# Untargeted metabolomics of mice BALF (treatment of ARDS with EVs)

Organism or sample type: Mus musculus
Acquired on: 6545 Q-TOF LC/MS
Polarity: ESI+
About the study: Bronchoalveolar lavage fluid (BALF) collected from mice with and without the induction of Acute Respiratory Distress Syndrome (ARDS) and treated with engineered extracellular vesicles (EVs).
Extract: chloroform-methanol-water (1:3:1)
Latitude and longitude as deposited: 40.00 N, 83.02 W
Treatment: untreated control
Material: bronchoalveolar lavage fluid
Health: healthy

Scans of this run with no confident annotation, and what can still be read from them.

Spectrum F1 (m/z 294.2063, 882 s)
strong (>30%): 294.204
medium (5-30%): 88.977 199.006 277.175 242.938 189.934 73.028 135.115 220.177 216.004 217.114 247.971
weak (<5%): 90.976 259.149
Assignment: Best ion formula, uncertain: C15H29NNaO3+. This ion alone may not settle the call.

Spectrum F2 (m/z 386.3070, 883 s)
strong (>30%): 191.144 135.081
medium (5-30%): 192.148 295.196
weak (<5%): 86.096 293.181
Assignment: Tentatively 2,2'-Methylenebis(6-tert-butyl-4-ethylphenol), CCc1cc(Cc2cc(CC)cc(C(C)(C)C)c2O)c(O)c(C(C)(C)C)c1 (C25H36O2, [M+NH4]+). Likely class: Benzene and substituted derivatives.
Candidates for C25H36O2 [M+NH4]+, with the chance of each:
- 2,2'-Methylenebis(6-tert-butyl-4-ethylphenol), CCc1cc(Cc2cc(CC)cc(C(C)(C)C)c2O)c(O)c(C(C)(C)C)c1, p=0.64
- COc1c(Cc2cc(C)cc(C(C)(C)C)c2OC)cc(C)cc1C(C)(C)C, p=0.16
- something else, p=0.20
Fragment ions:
- 135.081 = C9H11O+
- 191.144 = C13H19O+

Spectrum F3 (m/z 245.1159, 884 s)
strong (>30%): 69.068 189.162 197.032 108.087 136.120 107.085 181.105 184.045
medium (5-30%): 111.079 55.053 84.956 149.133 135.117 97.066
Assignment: No confident formula. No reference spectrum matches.

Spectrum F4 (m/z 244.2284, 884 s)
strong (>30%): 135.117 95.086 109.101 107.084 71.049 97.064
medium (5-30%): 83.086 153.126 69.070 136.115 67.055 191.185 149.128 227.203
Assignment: Best ion formula, uncertain: C14H30NO2+. This ion alone may not settle the call.

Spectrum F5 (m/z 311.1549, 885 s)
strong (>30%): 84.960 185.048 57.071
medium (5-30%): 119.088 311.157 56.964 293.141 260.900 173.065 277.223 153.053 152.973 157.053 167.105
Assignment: No confident formula. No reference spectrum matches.

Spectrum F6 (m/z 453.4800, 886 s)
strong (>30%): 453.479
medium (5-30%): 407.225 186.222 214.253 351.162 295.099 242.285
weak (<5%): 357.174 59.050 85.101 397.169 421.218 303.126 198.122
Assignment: Best ion formula, uncertain: C29H61N2O+.

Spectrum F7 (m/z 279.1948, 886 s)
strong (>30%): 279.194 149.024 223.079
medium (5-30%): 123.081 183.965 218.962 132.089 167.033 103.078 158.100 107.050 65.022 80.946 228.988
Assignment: Best ion formula, uncertain: C15H28NaO3+. This ion alone may not settle the call. Much of the strong signal is not assigned to this ion.

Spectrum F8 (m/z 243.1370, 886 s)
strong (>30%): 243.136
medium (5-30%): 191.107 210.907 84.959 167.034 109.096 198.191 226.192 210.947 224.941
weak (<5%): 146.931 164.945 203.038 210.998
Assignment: Best ion formula, uncertain: C14H20NaO2+. This ion alone may not settle the call.

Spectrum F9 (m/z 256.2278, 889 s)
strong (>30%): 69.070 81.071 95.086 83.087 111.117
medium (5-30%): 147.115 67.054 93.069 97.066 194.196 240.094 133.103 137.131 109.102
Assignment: C15H30NO2+; most likely C15H26O2 as [M+NH4]+. No structure assigned.
Fragment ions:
- 67.054 = C5H7+
- 69.070 = C5H9+
- 81.071 = C6H9+
- 93.069 = C7H9+
- 95.086 = C7H11+
- 109.102 = C8H13+
- 111.117 = C8H15+

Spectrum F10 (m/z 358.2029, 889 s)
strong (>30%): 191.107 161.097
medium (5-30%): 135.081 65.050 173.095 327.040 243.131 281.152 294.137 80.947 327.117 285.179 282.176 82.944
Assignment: Tentatively Bisphenol A diglycidyl ether, CC(C)(c1ccc(OCC2CO2)cc1)c1ccc(OCC2CO2)cc1 (C21H24O4, [M+NH4]+). Likely class: Benzene and substituted derivatives.
Candidates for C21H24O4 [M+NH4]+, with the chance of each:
- Bisphenol A diglycidyl ether, CC(C)(c1ccc(OCC2CO2)cc1)c1ccc(OCC2CO2)cc1, p=0.58
- something else, p=0.42
Fragment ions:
- 135.081 = C9H11O+
- 161.097 = C11H13O+
- 191.107 = C12H15O2+

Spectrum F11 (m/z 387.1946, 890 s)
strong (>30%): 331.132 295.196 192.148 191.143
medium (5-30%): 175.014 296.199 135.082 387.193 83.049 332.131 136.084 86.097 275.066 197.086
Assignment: Best ion formula, uncertain: C21H27N2O5+. This scan alone may not settle the call.

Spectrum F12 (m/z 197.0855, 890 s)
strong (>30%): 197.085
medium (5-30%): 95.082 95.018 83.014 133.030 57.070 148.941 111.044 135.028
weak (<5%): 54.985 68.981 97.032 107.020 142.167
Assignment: No confident formula. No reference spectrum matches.

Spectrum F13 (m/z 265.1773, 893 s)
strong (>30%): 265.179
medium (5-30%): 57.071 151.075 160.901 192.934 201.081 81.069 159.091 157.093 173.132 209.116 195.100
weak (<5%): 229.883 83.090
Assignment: No confident formula. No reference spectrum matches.

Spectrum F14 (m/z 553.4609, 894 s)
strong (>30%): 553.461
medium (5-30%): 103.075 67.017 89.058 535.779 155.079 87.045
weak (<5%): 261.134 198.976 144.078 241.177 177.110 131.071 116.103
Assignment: Ion formula C35H62NaO3+; adduct and structure open. This ion alone may not settle the call.

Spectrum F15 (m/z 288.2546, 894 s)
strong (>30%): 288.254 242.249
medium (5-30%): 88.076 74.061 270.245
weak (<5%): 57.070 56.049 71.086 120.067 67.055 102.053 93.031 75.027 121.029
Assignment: C16H34NO3+; most likely C16H33NO3 as [M+H]+. No structure assigned. Likely class: Carboxylic acids and derivatives.
Candidates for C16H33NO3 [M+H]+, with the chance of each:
- 2-[dodecyl(2-hydroxyethyl)amino]acetic acid, CCCCCCCCCCCCN(CCO)CC(=O)O, p=0.25
- something else, p=0.75
Fragment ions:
- 56.049 = C3H6N+
- 57.070 = C4H9+
- 67.055 = C5H7+
- 71.086 = C5H11+
- 74.061 = C3H8NO+
- 88.076 = C4H10NO+
- 120.067 = C4H10NO3+
- 242.249 = C15H32NO+ (CH2O2 lost)
- 288.254 = C16H34NO3+ precursor

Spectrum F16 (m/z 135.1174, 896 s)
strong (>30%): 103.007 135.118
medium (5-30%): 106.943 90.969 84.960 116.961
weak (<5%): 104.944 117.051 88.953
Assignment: Best ion formula, uncertain: C10H15+. This scan alone may not settle the call.

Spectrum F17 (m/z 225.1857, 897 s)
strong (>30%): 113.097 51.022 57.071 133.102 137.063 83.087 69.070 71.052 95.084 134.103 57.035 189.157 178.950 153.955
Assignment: Ion formula C14H25O2+; adduct and structure open. Much of the strong signal is not assigned to this ion.

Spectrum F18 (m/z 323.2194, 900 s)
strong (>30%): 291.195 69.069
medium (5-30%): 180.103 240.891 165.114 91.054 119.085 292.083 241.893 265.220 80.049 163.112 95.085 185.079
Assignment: No confident formula. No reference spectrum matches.

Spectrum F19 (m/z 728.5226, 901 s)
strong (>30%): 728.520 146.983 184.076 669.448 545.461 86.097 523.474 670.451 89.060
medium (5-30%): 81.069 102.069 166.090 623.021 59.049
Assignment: C38H76NNaO8P+; most likely C38H76NO8P as [M+Na]+. No structure assigned. Likely class: Glycerophospholipids.
Fragment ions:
- 59.049 = C3H7O+
- 81.069 = C6H9+
- 86.097 = C5H12N+
- 146.983 = C2H5NaO4P+
- 184.076 = C12H10NO+
- 523.474 = C33H63O4+
- 669.448 = C35H67NaO8P+ (C3H9N lost)
- 728.520 = C38H76NNaO8P+ precursor

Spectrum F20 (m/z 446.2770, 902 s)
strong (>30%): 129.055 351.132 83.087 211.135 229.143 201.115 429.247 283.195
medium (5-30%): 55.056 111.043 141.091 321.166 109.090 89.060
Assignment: Best ion formula, uncertain: C22H40NO8+.

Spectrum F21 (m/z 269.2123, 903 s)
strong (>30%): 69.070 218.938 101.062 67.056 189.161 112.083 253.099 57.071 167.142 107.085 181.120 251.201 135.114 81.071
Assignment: Ion formula C16H29O3+; adduct and structure open.

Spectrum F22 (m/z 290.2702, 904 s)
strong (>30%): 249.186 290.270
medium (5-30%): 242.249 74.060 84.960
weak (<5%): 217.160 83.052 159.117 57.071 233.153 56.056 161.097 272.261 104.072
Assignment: Best ion formula, uncertain: C16H36NO3+. Much of the strong signal is not assigned to this ion.

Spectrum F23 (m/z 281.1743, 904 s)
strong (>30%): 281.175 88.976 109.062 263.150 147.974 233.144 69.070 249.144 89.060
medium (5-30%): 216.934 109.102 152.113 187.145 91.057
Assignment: No confident formula. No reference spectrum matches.

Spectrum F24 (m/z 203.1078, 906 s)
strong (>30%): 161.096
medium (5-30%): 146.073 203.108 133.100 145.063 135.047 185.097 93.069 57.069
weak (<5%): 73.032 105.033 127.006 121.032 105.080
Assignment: C13H15O2+; most likely C13H14O2 as [M+H]+. No structure assigned. This scan alone may not settle the call.
Candidates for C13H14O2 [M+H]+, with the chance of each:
- octadecanoyl-[ACP], C=C(C)C1Cc2cc(C(C)=O)ccc2O1, p=0.25
- something else, p=0.75
Fragment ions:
- 57.069 = C4H9+
- 146.073 = C10H10O+•
- 161.096 = C11H13O+ (C2H2O lost)
- 185.097 = C13H13O+ (H2O lost)
- 203.108 = C13H15O2+ precursor

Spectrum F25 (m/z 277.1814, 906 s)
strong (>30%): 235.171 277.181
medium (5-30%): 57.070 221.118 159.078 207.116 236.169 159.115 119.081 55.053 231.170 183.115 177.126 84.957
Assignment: Ion formula C17H25O3+; adduct and structure open. This scan alone may not settle the call.

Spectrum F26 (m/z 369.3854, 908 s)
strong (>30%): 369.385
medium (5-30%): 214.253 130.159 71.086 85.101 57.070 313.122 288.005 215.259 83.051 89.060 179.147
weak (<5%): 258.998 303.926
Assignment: C23H49N2O+; most likely C23H48N2O as [M+H]+. No structure assigned.
Candidates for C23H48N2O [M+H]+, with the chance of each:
- Stearamidopropyl dimethylamine, CCCCCCCCCCCCCCCCCC(=O)NCCCN(C)C, p=0.09
- 1-octyl-3-tetradecylurea, CCCCCCCCCCCCCCNC(=O)NCCCCCCCC, p=0.06
- docosylurea, CCCCCCCCCCCCCCCCCCCCCCNC(N)=O, p=0.05
- something else, p=0.80
Fragment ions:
- 57.070 = C4H9+
- 71.086 = C5H11+
- 85.101 = C6H13+
- 130.159 = C8H20N+
- 214.253 = C14H32N+
- 369.385 = C23H49N2O+ precursor

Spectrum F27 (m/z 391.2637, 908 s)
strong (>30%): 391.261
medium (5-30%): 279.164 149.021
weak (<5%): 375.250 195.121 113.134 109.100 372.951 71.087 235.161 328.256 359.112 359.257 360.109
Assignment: Best ion formula, uncertain: C25H36NaO2+. This ion alone may not settle the call.

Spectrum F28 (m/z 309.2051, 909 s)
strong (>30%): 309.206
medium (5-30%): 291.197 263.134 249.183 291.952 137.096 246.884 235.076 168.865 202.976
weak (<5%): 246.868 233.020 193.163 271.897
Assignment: Precursor loses C2H4O2 to 249.183. No confident formula. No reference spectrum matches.

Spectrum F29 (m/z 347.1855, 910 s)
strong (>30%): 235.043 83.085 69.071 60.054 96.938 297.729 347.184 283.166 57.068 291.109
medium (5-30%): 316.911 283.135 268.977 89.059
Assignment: No confident formula. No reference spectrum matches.
